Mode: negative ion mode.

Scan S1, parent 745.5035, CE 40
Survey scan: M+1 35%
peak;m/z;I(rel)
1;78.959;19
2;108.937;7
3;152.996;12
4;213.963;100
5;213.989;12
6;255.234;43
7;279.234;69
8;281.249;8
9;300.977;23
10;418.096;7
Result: Ion formula C40H74O10P-; adduct and structure open. RT 389 s.

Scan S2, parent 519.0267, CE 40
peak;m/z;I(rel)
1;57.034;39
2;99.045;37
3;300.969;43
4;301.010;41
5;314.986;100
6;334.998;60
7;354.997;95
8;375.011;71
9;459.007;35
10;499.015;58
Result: No confident formula. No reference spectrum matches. The spectrum may be mixed. RT 390 s.

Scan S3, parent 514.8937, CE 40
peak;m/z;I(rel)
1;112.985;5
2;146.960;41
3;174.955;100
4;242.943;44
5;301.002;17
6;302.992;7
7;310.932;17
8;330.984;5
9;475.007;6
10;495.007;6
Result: Reads as inorganic or metal-containing ion. Estimated probability 0.80. The spectrum may be mixed. RT 390 s.

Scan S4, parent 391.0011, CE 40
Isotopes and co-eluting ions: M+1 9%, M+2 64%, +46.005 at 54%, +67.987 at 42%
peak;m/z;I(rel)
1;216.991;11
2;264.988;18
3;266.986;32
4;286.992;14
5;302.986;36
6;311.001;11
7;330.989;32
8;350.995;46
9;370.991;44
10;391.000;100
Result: Reads as metal adduct ion. Estimated probability 0.57. RT 390 s.

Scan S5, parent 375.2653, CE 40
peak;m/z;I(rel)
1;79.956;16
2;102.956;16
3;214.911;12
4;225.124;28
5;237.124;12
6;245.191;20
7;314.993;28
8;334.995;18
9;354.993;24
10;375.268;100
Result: No confident formula. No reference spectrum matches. The spectrum may be mixed. RT 391 s.

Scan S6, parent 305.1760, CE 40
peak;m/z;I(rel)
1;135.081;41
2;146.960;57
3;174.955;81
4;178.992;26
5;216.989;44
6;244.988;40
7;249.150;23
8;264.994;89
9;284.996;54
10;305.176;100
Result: No confident formula. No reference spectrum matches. The spectrum may be mixed. RT 392 s.

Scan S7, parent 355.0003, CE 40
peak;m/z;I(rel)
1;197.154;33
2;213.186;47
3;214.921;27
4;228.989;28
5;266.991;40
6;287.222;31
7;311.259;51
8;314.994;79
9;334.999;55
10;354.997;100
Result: No confident formula. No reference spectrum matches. The spectrum may be mixed. RT 392 s.

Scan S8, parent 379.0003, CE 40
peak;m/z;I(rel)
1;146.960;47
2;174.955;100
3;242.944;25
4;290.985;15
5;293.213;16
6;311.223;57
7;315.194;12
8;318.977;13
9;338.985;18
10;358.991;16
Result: Reads as inorganic or metal-containing ion. Estimated probability 0.80. The spectrum may be mixed. RT 392 s.

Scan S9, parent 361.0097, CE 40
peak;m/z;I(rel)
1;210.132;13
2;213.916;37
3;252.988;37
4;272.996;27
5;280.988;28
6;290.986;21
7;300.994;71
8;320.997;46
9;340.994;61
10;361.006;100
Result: Reads as metal adduct ion. Estimated probability 0.55. The spectrum may be mixed. RT 392 s.

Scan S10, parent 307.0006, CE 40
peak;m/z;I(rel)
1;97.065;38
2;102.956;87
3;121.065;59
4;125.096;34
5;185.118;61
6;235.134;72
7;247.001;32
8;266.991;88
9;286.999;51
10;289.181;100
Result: No confident formula. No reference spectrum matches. The spectrum may be mixed. RT 392 s.

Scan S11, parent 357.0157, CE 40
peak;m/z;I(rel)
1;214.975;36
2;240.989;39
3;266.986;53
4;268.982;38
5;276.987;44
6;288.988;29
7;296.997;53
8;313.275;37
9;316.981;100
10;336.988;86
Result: No confident formula. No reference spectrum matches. The spectrum may be mixed. RT 393 s.

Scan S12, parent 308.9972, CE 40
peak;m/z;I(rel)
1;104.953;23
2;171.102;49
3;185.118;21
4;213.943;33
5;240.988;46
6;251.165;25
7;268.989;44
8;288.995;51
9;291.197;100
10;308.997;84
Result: Ion formula probably C12H3F6O3-. The spectrum may be mixed. RT 393 s.

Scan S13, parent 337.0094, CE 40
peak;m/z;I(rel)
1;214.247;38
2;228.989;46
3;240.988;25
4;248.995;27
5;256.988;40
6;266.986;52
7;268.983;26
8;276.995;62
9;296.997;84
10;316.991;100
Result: Reads as metal adduct ion. Estimated probability 0.53. The spectrum may be mixed. RT 393 s.

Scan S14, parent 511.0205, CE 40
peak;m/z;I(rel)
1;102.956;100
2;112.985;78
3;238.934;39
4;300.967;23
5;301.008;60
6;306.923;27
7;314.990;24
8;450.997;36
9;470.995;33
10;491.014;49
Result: Reads as inorganic or metal-containing ion. Estimated probability 0.80. The spectrum may be mixed. RT 393 s.

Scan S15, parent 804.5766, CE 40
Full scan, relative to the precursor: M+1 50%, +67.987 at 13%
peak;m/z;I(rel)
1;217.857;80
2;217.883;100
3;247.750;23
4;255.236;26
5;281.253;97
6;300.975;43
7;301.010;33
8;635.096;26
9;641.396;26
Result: Ion formula C43H83NO10P-; adduct and structure open. Some main peaks are unassigned, so the spectrum may be mixed. RT 393 s.

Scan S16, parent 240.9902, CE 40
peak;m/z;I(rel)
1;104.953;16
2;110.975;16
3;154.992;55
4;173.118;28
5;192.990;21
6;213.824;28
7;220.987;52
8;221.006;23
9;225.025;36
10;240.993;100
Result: No confident formula. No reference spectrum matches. The spectrum may be mixed. RT 393 s.

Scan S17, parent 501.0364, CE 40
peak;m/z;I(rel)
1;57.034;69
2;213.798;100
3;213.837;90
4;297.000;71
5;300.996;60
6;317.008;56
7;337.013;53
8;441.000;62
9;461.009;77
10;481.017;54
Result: No confident formula. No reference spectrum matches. The spectrum may be mixed. RT 394 s.

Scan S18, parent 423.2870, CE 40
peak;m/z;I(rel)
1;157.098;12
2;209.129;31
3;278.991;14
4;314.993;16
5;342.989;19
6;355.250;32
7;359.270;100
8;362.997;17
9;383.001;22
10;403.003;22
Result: No confident formula. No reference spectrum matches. The spectrum may be mixed. RT 394 s.

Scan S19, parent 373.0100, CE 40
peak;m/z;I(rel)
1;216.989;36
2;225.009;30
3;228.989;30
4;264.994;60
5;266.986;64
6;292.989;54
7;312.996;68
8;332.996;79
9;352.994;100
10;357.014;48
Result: No confident formula. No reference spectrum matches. The spectrum may be mixed. RT 394 s.

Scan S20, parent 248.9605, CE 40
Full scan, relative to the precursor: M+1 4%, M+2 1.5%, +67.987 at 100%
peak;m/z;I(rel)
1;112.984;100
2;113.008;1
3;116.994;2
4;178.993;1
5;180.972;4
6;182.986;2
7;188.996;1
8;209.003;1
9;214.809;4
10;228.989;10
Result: Reads as salt cluster ion (C4O4F6Na-). Estimated probability 0.97. RT 394 s.

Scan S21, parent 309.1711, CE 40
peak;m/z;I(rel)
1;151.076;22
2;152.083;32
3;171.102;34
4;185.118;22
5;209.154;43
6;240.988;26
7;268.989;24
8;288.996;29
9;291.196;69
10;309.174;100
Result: No confident formula. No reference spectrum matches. The spectrum may be mixed. RT 394 s.

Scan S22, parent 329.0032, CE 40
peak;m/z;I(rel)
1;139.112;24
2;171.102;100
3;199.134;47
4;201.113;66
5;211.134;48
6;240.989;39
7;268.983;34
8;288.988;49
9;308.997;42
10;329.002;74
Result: No confident formula. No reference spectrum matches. The spectrum may be mixed. RT 394 s.

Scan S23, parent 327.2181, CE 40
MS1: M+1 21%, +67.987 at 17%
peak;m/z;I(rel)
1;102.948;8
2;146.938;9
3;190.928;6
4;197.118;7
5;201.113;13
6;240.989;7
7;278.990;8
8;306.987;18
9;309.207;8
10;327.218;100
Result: No confident formula. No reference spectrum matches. RT 395 s.

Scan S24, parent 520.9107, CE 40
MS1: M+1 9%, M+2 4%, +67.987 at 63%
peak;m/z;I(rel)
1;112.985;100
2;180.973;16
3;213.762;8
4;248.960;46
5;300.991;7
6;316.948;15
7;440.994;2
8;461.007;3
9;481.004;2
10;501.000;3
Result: Reads as inorganic or metal-containing ion. Estimated probability 0.80. RT 395 s.

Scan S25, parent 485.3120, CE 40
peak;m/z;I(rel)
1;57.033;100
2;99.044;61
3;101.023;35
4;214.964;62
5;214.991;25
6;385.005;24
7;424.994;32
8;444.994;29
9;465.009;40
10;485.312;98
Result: No confident formula. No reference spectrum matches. The spectrum may be mixed. RT 396 s.

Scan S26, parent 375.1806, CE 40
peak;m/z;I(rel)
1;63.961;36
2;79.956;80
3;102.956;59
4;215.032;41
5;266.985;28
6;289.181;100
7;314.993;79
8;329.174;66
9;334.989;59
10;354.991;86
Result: Neutral losses: CH2O2 to 329.174. No confident formula. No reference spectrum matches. The spectrum may be mixed. RT 396 s.

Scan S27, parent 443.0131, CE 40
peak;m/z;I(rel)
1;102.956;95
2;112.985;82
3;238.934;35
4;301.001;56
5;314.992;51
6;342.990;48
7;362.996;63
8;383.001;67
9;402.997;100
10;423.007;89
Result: No confident formula. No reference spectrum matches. The spectrum may be mixed. RT 396 s.

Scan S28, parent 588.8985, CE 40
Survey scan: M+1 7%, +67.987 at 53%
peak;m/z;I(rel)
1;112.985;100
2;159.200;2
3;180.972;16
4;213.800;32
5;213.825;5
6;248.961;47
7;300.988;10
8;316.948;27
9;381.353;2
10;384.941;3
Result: Reads as inorganic or metal-containing ion. Estimated probability 0.80. RT 397 s.

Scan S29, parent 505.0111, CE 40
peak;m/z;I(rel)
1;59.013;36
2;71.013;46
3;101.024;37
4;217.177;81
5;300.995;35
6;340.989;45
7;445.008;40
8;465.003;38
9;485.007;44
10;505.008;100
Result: No confident formula. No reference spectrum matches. The spectrum may be mixed. RT 397 s.

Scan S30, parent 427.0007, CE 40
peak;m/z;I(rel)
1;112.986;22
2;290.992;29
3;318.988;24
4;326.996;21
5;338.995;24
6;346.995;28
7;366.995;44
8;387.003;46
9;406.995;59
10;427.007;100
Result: Reads as metal adduct ion. Estimated probability 0.52. The spectrum may be mixed. RT 398 s.

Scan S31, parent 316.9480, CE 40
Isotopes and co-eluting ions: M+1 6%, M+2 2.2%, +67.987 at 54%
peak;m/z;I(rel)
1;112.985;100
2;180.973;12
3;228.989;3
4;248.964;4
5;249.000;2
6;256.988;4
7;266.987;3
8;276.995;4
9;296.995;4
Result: Reads as inorganic or metal-containing ion. Estimated probability 0.80. RT 398 s.

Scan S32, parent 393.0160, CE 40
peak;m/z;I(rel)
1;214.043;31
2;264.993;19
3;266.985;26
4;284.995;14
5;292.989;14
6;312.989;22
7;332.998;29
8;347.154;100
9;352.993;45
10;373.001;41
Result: Reads as metal adduct ion. Estimated probability 0.51. The spectrum may be mixed. RT 398 s.

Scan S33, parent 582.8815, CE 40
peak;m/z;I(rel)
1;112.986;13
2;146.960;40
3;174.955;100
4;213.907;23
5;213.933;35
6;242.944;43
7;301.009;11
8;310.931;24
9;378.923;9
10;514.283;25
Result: Reads as inorganic or metal-containing ion. Estimated probability 0.80. The spectrum may be mixed. RT 398 s.

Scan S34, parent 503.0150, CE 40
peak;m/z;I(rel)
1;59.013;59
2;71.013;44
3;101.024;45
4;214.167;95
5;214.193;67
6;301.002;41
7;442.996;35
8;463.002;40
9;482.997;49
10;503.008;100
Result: No confident formula. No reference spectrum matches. The spectrum may be mixed. RT 399 s.

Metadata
Sample origin: Triticum aestivum
Mass spectrometer: Thermo Q Exactive HF-X Orbitrap
Material: grain
Method: negative polarity, C18
Extract: 80% methanol
Strain: Zhoumai 22
Sample: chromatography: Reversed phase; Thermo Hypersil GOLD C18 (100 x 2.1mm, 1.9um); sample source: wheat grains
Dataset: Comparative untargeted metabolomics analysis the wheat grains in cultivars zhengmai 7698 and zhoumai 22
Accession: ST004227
